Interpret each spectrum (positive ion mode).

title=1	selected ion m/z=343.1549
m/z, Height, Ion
105.0329, 1000, C7H5O+
163.0763, 415, C10H11O2+
164.0794, 127, 
123.1232, 94, 
143.0894, 76, 
265.0312, 74, 
341.0843, 58, 
225.0833, 57, 
131.0827, 52, 
106.0350, 50, 
317.0385, 46, 
140.9980, 41, 
209.1190, 34, 
$$$$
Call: Tentatively Di(propylene glycol) dibenzoate, CC(COCC(C)OC(=O)c1ccccc1)OC(=O)c1ccccc1 (C20H22O5, [M+H]+). Class: Benzene and substituted derivatives. A better scan would help confirm this. Estimated probability 0.57. RT = 6.3 min.
Structure candidates for C20H22O5 [M+H]+, most likely first: Di(propylene glycol) dibenzoate, CC(COCC(C)OC(=O)c1ccccc1)OC(=O)c1ccccc1 0.57; 2-(2-benzoyloxypropoxy)propyl benzoate, CC(COC(=O)c1ccccc1)OCC(C)OC(=O)c1ccccc1 0.13; 3-(3-benzoyloxypropoxy)propyl benzoate, O=C(OCCCOCCCOC(=O)c1ccccc1)c1ccccc1 0.10; 2-(1-benzoyloxypropan-2-yloxy)propyl benzoate, CC(COC(=O)c1ccccc1)OC(C)COC(=O)c1ccccc1 0.05; none of these 0.15

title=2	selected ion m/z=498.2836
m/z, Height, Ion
184.0770, 1000, C12H10NO+
313.2716, 293, C19H37O3+
104.1100, 187, 
199.0378, 151, 
151.1532, 129, 
363.1277, 129, 
164.1170, 122, 
239.2299, 116, 
295.2088, 114, 
299.1969, 111, C13H32O5P+
250.1667, 107, C11H24NO5+
121.1083, 104, 
275.2463, 104, 
495.4187, 104, 
195.1050, 101, C14H13N+•
318.2438, 101, C20H32NO2+
314.2845, 97, 
338.1961, 94, 
185.0723, 92, 
173.0216, 88, C3H10O6P+
149.1308, 83, 
318.1920, 81, C15H28NO6+
410.1659, 78, 
421.1287, 78, 
321.2992, 76, 
385.2002, 73, C16H34O8P+
370.7832, 72, 
233.1538, 70, C15H21O2+
352.1270, 67, 
155.0124, 63, 
169.1213, 63, C10H17O2+
392.1836, 59, 
313.7579, 48, 
$$$$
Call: A weak lead: LPS 16:0, C22H44NO9P, [M+H]+. A better scan would help confirm this. Estimated probability 0.67. RT = 5.9 min

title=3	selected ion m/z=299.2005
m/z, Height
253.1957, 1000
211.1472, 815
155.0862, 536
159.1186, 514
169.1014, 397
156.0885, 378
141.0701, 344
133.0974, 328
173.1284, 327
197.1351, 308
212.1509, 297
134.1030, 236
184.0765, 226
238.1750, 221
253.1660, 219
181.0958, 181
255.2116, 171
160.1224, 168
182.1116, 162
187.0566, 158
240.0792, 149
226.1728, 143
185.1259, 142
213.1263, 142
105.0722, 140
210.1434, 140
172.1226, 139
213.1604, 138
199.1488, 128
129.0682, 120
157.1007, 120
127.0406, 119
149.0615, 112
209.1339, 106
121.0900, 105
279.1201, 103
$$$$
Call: Ion formula C20H27O2+; adduct and structure open. Some main peaks are unassigned, so the spectrum may be mixed. RT = 5.8 min

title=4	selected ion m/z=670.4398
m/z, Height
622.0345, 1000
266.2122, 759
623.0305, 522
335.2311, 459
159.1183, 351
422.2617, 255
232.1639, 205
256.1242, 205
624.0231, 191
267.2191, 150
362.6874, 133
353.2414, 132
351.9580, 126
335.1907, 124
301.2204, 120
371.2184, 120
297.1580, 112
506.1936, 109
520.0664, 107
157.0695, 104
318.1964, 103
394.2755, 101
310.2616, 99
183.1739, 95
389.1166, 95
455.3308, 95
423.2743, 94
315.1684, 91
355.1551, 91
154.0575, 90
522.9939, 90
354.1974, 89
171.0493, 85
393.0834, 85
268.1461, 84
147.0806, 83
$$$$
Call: Best ion formula, uncertain: C33H60N5O9+. RT = 5.9 min

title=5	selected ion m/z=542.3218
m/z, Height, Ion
337.2739, 1000, 
146.9799, 842, 
483.2545, 213, 
240.0966, 129, 
484.2567, 108, 
338.2719, 104, 
164.9875, 81, 
199.1518, 68, 
503.2950, 68, 
119.0852, 67, C9H11+
359.2613, 67, C23H35O3+
275.1555, 64, 
455.1947, 64, 
141.0598, 63, 
151.0483, 59, 
242.1070, 58, 
159.0277, 58, 
208.1634, 58, 
109.1058, 56, 
172.8598, 55, 
413.1023, 55, 
263.2942, 54, 
484.0900, 54, 
317.2420, 54, 
110.1029, 50, 
329.1371, 50, 
364.9662, 50, 
133.0994, 49, 
373.1686, 49, 
407.0418, 49, 
247.0833, 47, 
283.2451, 47, 
343.0063, 45, 
297.1071, 45, C9H23NaO7P+
300.1527, 45, 
277.2078, 44, 
$$$$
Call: Probably LPC 18:2, C26H50NO7P, as [M+Na]+. Estimated probability 0.75. RT = 5.8 min

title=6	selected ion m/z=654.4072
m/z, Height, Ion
264.1955, 1000, C16H26NO2+
333.2151, 445, 
323.2319, 442, C18H31N2O3+
217.1543, 430, C10H21N2O3+
420.2531, 403, C24H36O6+•
351.2280, 386, C19H31N2O4+
438.2580, 373, 
402.2349, 365, C17H32N5O6+
282.2102, 311, C19H26N2+•
256.1292, 298, C11H18N3O4+
236.1974, 294, C10H26N3O3+
339.1935, 251, 
439.2591, 225, C23H37NO7+•
313.2700, 211, 
257.1334, 209, 
159.1127, 208, C7H15N2O2+
222.0871, 192, C10H12N3O3+
334.2272, 180, C22H28N3+
254.2116, 176, C15H28NO2+
187.1057, 171, 
392.2479, 152, C16H34N5O6+
538.3370, 146, 
175.0746, 141, C11H11O2+
153.0699, 136, C12H9+
157.0583, 130, 
537.3514, 128, 
265.2057, 121, C16H27NO2+•
337.1029, 121, 
199.1403, 116, 
373.2113, 115, 
228.1301, 114, C5H18N5O5+
198.9762, 113, 
276.1522, 110, C20H20O+•
129.0615, 107, 
403.2370, 105, 
455.2769, 105, C23H39N2O7+
$$$$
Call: Ion C32H56N5O9+, likely [M+H]+ of C32H55N5O9; structure open. Estimated probability 0.75. RT = 6.0 min.
Structure candidates for C32H55N5O9 [M+H]+, most likely first: Stephensiolide E, CCCCCCC=CCCCC(=O)NC1C(=O)NC(CO)C(=O)NC(CO)C(=O)NC(C(C)C)C(=O)NC(C(C)C)C(=O)OC1C 0.44; none of these 0.56

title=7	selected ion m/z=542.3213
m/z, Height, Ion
483.2512, 1000, C25H40O7P+ (C3H9N lost)
104.1066, 251, C5H14NO+
337.2705, 226, 
484.2526, 212, 
146.9831, 191, C4H4O4P+
542.3238, 181, precursor
485.2497, 126, 
310.2169, 106, C14H33NO4P+
403.2586, 97, C21H40O5P+
524.4284, 95, 
303.2362, 91, 
119.0887, 90, 
281.0220, 85, 
134.0404, 81, 
176.1550, 81, 
241.1873, 78, 
159.0849, 76, 
176.9916, 76, 
206.0775, 75, 
321.1508, 74, 
193.0854, 72, C11H13O3+
515.2631, 70, 
164.9864, 69, 
461.1901, 69, 
223.1526, 68, 
267.0301, 68, 
307.1806, 68, 
410.1230, 67, 
465.2263, 67, 
443.3752, 66, 
449.6695, 66, 
283.1451, 64, C15H24O3P+
350.3539, 64, 
257.1017, 63, 
263.2359, 63, C18H31O+
483.0901, 62, 
$$$$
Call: Probably LPC 20:5, C28H48NO7P, as [M+H]+. Estimated probability 0.75. RT = 5.9 min

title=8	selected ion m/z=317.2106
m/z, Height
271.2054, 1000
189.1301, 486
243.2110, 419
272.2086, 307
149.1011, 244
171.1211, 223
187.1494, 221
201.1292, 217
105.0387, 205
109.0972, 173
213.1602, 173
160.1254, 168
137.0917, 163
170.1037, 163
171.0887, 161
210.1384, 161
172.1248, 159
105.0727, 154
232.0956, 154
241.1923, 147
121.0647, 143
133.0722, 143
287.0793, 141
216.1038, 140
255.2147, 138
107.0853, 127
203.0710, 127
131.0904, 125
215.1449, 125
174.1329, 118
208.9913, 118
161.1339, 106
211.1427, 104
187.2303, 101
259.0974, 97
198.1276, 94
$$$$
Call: Ion C20H29O3+, likely [M+H]+ of C20H28O3; structure open. Some main peaks are unassigned, so the spectrum may be mixed. RT = 6.1 min

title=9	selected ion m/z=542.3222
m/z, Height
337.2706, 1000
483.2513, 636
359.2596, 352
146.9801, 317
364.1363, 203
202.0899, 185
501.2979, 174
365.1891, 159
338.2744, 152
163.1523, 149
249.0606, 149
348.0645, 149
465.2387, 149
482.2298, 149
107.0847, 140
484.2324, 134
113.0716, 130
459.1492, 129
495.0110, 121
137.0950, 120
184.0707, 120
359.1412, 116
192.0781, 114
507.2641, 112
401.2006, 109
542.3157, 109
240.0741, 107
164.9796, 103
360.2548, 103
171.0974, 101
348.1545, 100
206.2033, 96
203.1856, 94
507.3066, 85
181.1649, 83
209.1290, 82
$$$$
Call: Best ion formula, uncertain: C28H49NO7P+. RT = 5.8 min

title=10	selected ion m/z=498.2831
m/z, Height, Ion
313.2739, 1000, C19H37O3+
326.2682, 359, C19H36NO3+
184.0776, 296, 
314.2810, 171, 
187.1122, 123, C13H15O+
165.0952, 113, 
140.0352, 110, C6H6NO3+
331.2211, 106, 
349.3065, 106, 
149.1333, 99, C11H17+
175.0210, 98, 
277.1376, 96, 
277.1065, 93, C8H22O8P+
261.2257, 90, 
300.9933, 89, 
155.0078, 86, 
211.1466, 86, C9H24O3P+
411.1359, 81, 
405.2879, 80, 
280.2610, 78, 
309.2021, 78, 
496.3063, 77, 
233.0930, 74, C10H18O4P+
436.9852, 74, 
355.1387, 71, 
357.1596, 71, 
416.3271, 71, 
260.8177, 70, 
440.8460, 63, 
215.1482, 59, 
327.2749, 54, 
495.3204, 54, 
379.1774, 53, 
350.1625, 51, 
470.2405, 48, 
465.2552, 40, 
$$$$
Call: A weak lead: LPS 16:0, C22H44NO9P, [M+H]+. Estimated probability 0.58. RT = 5.9 min

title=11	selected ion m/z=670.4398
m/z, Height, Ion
266.2101, 1000, 
622.0308, 659, 
335.2309, 401, 
159.1116, 382, 
422.2670, 273, C22H36N3O5+
256.1298, 249, C11H18N3O4+
404.2482, 189, C17H34N5O6+
353.2452, 150, 
623.0387, 139, 
183.1752, 133, C12H23O+
267.2094, 133, C20H27+
405.2519, 122, 
405.2280, 121, C23H33O6+
274.1406, 109, C11H20N3O5+
336.2187, 106, 
153.0648, 103, 
187.1082, 99, C8H15N2O3+
231.1712, 93, C11H23N2O3+
374.0270, 89, 
376.2698, 81, 
257.1320, 80, 
240.0986, 78, C10H14N3O4+
423.2630, 77, C21H35N4O5+
194.0980, 76, C14H12N+
155.1189, 71, C8H15N2O+
129.0636, 66, 
650.3934, 64, 
212.1051, 63, 
406.2735, 63, C22H36N3O4+
262.0810, 61, C12H12N3O4+
354.7074, 60, 
355.1835, 59, 
275.1828, 55, 
232.1928, 52, 
311.1178, 52, 
477.9841, 52, 
$$$$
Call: Ion C33H60N5O9+, likely [M+H]+ of C33H59N5O9; structure open. Estimated probability 0.75. RT = 5.8 min.
Structure candidates for C33H59N5O9 [M+H]+, most likely first: Stephensiolide I, CCCCCCCCCCCC(=O)NC1C(=O)NC(CO)C(=O)NC(CO)C(=O)NC(C(C)C)C(=O)NC(C(C)CC)C(=O)OC1C 0.38; none of these 0.62

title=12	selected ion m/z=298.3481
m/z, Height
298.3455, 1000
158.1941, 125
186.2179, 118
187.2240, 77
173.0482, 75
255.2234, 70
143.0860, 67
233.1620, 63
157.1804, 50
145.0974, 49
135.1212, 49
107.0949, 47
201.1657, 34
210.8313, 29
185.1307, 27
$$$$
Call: Best ion formula, uncertain: C20H44N+. A better scan would help confirm this. RT = 6.4 min

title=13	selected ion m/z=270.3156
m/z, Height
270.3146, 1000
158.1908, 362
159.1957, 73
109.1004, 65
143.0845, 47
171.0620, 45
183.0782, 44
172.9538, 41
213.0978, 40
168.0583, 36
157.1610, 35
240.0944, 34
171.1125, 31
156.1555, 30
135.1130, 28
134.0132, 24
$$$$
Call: Ion formula C18H40N+; adduct and structure open. RT = 5.8 min

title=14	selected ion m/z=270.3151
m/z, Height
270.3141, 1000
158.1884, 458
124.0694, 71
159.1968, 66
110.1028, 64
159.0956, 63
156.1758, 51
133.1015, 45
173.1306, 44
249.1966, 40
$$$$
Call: Ion formula C18H40N+; adduct and structure open. A better scan would help confirm this. RT = 5.8 min

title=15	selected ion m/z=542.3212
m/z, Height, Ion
483.2483, 1000, C23H41NaO7P+ (C3H9N lost)
104.1060, 254, C5H14NO+
484.2510, 248, 
337.2718, 178, 
146.9806, 165, C2H5NaO4P+
542.3207, 59, precursor
338.2802, 58, 
439.2273, 54, 
184.0790, 44, 
337.2056, 44, 
485.2562, 41, 
502.3250, 37, 
483.1581, 34, 
319.1994, 31, 
440.2050, 31, 
455.1787, 28, 
302.1691, 27, 
456.1775, 27, 
510.2793, 25, 
484.1990, 24, 
539.3446, 24, 
173.1423, 24, 
176.9961, 23, 
359.2458, 23, 
473.1949, 23, 
192.9598, 22, 
503.3232, 21, 
163.0134, 21, 
295.1935, 21, 
384.9814, 21, 
491.2548, 20, 
109.1389, 20, 
$$$$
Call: Ion C26H50NNaO7P+, likely [M+Na]+ of C26H50NO7P; structure open. Class: Glycerophospholipids. Estimated probability 0.96. RT = 5.8 min

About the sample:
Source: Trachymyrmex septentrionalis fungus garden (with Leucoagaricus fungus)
MS platform: maXis
Material: fungus garden
Setting: North Carolina (colony collection site)
Health: healthy
Extract: dichloromethane-methanol 2:1
Method: UPLC C18 reversed phase, maXis Q-TOF, ESI positive
Latitude and longitude as deposited: 34.58 N, 78.45 W
Dataset: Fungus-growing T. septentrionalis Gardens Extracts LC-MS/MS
